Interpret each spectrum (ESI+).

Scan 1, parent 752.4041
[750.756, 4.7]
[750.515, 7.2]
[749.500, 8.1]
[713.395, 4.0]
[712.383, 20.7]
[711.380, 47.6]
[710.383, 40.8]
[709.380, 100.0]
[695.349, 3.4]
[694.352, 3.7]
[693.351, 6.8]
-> Candidate ion formulas, none certain: C42H58NO11+, score 0.09. Retention time: 8.6 min.

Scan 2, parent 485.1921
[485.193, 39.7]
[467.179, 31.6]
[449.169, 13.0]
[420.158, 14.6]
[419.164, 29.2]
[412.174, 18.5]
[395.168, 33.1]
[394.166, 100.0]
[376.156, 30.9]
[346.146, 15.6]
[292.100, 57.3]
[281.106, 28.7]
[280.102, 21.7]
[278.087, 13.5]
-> Mass differences fit H2O to 467.179, 2 H2O to 449.169. Candidate ion formulas, none certain: C25H29N2O8+, score 0.58; C23H30N2NaO8+, score 0.11. Retention time: 2.3 min.

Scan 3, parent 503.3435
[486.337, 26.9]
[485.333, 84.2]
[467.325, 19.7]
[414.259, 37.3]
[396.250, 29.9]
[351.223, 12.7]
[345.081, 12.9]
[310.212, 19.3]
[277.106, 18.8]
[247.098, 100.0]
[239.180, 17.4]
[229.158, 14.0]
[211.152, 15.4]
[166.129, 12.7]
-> Mass differences fit H2O to 485.333, 2 H2O to 467.325. Retention time: 1.8 min.

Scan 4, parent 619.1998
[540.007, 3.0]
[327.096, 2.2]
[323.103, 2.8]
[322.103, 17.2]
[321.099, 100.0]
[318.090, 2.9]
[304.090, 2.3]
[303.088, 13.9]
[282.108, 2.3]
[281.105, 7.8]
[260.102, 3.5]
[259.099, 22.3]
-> Candidate ion formulas, none certain: C28H36NaO14+, score 0.10. Retention time: 1.7 min.

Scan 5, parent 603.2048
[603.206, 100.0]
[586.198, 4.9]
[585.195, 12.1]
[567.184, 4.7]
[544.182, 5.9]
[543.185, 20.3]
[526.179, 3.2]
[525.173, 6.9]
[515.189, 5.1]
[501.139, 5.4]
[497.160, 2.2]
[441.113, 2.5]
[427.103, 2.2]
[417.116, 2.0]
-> Mass differences fit H2O to 585.195, 2 H2O to 567.184, C2H4O2 to 543.185. Candidate ion formulas, none certain: C25H35N2O15+, score 0.35. Retention time: 2.4 min.

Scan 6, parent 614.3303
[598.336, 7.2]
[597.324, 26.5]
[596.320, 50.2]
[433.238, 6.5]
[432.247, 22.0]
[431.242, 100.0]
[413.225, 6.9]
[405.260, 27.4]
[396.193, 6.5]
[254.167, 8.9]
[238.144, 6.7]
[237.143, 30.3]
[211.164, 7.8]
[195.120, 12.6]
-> Mass differences fit H2O to 596.320. Tentative composition C30H44N7O7+. Retention time: 2.7 min.

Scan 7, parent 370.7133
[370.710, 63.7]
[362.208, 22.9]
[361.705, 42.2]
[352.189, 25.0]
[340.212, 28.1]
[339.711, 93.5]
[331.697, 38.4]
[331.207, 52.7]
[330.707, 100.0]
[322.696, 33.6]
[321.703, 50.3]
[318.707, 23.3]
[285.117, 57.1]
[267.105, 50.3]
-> No annotation. Retention time: 3.0 min.

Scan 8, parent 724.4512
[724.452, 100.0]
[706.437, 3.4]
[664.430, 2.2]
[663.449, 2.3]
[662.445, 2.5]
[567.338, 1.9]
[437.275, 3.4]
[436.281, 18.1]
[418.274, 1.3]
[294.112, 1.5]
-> Mass differences fit H2O to 706.437, C2H4O2 to 664.430. Candidate ion formulas, none certain: C41H62N3O8+, score 0.17. Retention time: 3.0 min.

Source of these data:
Listed for the study as a whole: Streptomyces cattleya RLe1, Streptomyces mobaraensis RLe3, Streptomyces albospinus RLe7, Streptomyces lividans RLe9
Instrument: micrOTOF-Q II
This injection: medium: solid medium; time: 96 hours
Dataset: Lychnophora ericoides Endophytes Coculture 02
Tags: Lychnophora ericoides, Actinobacteria, Endophytes, Fungi, Streptomyces, Kitasatospora
MassIVE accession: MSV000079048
